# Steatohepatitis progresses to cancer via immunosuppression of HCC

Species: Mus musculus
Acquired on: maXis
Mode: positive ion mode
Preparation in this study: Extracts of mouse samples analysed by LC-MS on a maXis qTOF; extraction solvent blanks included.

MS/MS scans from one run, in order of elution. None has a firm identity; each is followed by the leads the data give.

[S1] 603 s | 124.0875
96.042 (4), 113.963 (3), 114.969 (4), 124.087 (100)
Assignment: Tentative composition C6H10N3+. A better scan would help confirm this.

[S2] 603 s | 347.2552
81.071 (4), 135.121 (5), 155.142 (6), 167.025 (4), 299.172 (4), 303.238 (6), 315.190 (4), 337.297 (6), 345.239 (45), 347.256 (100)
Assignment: Tentative composition C20H36NaO3+. A better scan would help confirm this.

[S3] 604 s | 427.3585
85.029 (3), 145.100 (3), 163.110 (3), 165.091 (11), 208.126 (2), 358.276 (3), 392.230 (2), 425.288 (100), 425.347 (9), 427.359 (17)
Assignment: The ion is C29H47O2+. A better scan would help confirm this. Some main peaks are unassigned, so the spectrum may be mixed.

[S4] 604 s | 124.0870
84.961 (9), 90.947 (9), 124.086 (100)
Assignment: Tentative composition C6H10N3+. A better scan would help confirm this.

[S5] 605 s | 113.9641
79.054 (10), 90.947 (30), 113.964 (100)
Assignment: Likely inorganic or metal-containing ion. A better scan would help confirm this.

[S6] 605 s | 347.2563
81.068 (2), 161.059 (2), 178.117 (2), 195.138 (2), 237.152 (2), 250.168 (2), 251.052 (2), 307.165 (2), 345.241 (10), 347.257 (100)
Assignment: Tentative composition C20H36NaO3+. A better scan would help confirm this.

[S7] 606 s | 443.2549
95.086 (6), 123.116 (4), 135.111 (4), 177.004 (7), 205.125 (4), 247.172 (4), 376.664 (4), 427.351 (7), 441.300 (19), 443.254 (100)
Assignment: Tentative composition C21H41NaO6P+. This ion alone may not settle the call.

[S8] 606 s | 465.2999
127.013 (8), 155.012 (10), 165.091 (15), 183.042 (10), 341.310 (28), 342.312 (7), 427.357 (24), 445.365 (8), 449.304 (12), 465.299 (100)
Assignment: No annotation.

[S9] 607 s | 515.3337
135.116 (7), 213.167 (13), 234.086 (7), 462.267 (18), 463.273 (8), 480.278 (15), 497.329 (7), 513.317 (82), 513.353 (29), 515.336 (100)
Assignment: Tentative composition C29H48NaO6+.

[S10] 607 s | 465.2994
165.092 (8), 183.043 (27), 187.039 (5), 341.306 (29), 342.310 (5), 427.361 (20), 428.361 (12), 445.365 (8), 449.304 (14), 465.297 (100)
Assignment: Low-mass fragments fit 165.092 C10H13O2+.

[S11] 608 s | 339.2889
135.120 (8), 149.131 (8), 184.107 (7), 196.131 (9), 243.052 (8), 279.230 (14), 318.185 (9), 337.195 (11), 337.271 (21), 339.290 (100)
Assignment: Tentative composition C21H39O3+.

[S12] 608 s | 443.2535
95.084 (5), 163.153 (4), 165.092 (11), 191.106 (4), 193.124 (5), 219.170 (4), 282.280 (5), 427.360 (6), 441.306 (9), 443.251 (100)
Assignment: Tentative composition C21H41NaO6P+. This ion alone may not settle the call.

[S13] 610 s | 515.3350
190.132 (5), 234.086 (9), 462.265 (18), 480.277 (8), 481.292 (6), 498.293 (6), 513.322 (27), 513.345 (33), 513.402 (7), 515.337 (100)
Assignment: Tentative composition C29H48NaO6+.

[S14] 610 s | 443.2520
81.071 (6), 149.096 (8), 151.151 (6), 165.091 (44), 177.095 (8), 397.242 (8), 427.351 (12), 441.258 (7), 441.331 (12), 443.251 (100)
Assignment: Tentative composition C21H41NaO6P+. This ion alone may not settle the call.
Peak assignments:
- 81.071 = C6H9+
- 149.096 = C10H13O+
- 165.091 = C10H13O2+
- 443.251 = C21H41NaO6P+ precursor

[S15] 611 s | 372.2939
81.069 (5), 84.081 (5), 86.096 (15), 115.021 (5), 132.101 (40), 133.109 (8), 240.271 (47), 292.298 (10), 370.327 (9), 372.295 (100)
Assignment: Ion C21H42NO2S+, likely [M+H]+ of C21H41NO2S; structure open. A better scan would help confirm this.
Peak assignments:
- 81.069 = C6H9+
- 84.081 = C5H10N+
- 86.096 = C5H12N+
- 115.021 = C5H7OS+
- 132.101 = C6H14NO2+
- 372.295 = C21H42NO2S+ precursor
Chance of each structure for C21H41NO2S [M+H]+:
- 2-(octadec-9-enylamino)-3-sulfanylpropanoic acid, CCCCCCCCC=CCCCCCCCCNC(CS)C(=O)O 0.32
- CCCCCCCCCCCCCCCCCC1NC(C(=O)O)CS1 (in silico) 0.04
- none of these 0.64

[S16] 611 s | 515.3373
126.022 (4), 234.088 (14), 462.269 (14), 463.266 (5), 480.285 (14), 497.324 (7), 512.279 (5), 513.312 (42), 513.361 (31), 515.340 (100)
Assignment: Not annotated.

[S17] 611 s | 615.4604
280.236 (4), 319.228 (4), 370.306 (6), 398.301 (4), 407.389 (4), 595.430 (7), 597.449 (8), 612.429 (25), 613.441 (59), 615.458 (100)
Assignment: Tentative composition C36H64NaO6+.

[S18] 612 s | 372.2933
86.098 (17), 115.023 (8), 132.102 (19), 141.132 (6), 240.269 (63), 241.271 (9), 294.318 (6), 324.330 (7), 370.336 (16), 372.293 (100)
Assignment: Ion C21H42NO2S+, likely [M+H]+ of C21H41NO2S; structure open. A better scan would help confirm this.
Peak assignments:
- 132.102 = C6H14NO2+
- 240.269 = C16H34N+
- 372.293 = C21H42NO2S+ precursor
Chance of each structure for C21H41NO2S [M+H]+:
- 2-(octadec-9-enylamino)-3-sulfanylpropanoic acid, CCCCCCCCC=CCCCCCCCCNC(CS)C(=O)O 0.32
- CCCCCCCCCCCCCCCCCC1NC(C(=O)O)CS1 (in silico) 0.04
- none of these 0.64

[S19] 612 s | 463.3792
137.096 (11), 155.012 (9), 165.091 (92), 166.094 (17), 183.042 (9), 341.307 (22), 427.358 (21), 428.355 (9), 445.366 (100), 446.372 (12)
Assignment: Ion C29H51O4+, likely [M+H]+ of C29H50O4; structure open.
Peak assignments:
- 137.096 = C9H13O+
- 165.091 = C10H13O2+
- 341.307 = C21H41O3+
- 427.358 = C29H47O2+
- 445.366 = C29H49O3+

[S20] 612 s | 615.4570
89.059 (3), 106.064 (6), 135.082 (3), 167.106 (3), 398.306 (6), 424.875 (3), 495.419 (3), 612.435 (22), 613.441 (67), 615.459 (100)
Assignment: Tentative composition C36H64NaO6+. A better scan would help confirm this.

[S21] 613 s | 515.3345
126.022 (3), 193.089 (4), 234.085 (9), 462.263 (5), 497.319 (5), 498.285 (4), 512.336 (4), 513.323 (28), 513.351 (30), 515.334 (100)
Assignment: Tentative composition C29H48NaO6+.

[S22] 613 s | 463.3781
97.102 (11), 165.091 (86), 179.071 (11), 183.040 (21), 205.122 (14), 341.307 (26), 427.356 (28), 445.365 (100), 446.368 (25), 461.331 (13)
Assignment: Ion C29H51O4+, likely [M+H]+ of C29H50O4; structure open.

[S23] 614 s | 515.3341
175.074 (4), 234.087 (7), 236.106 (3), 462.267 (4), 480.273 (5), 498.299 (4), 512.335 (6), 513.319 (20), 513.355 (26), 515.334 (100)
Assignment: Tentative composition C29H48NaO6+. A better scan would help confirm this.

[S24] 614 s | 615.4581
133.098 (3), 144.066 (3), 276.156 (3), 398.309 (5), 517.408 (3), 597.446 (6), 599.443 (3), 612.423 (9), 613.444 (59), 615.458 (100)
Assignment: Tentative composition C36H64NaO6+. A better scan would help confirm this.

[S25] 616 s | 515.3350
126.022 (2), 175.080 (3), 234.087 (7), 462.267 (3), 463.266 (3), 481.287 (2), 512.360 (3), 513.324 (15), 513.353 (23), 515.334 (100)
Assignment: Tentative composition C29H48NaO6+. A better scan would help confirm this.

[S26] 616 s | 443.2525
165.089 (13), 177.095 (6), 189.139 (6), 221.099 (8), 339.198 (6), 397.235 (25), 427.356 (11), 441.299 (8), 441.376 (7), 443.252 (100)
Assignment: Unknown.

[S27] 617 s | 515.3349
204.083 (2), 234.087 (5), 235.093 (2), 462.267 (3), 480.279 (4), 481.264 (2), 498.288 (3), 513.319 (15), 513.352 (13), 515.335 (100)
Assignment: Tentative composition C29H48NaO6+. A better scan would help confirm this.

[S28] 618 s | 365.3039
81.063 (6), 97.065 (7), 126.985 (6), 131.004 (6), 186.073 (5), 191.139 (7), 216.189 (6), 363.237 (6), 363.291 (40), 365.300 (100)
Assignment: Tentative composition C21H42NaO3+. A better scan would help confirm this.

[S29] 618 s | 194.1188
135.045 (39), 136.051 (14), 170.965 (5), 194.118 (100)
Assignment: Tentative composition C11H16NO2+. A better scan would help confirm this.

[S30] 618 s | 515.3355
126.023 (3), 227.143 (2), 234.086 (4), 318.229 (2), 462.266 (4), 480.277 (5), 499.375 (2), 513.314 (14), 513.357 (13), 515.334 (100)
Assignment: Tentative composition C29H48NaO6+. A better scan would help confirm this.

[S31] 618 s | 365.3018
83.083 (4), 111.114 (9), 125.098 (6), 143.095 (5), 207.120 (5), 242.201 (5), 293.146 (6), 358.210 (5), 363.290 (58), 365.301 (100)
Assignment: Tentative composition C21H42NaO3+. A better scan would help confirm this.

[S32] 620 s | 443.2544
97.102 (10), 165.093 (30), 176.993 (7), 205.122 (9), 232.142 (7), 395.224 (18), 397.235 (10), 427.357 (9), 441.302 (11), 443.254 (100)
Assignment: Low-mass fragments fit 97.102 C7H13+.

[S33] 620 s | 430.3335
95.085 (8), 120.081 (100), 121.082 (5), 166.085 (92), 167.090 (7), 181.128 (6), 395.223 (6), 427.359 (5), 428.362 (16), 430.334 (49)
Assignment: Tentative composition C27H44NO3+. A better scan would help confirm this.
Peak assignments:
- 95.085 = C7H11+
- 120.081 = C8H10N+
- 166.085 = C9H12NO2+
- 430.334 = C27H44NO3+ precursor

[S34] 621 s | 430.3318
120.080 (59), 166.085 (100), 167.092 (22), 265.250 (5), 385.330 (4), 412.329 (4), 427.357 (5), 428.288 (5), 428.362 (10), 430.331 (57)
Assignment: The ion is C27H44NO3+. A better scan would help confirm this.
Peak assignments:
- 120.080 = C8H10N+
- 166.085 = C9H12NO2+
- 430.331 = C27H44NO3+ precursor
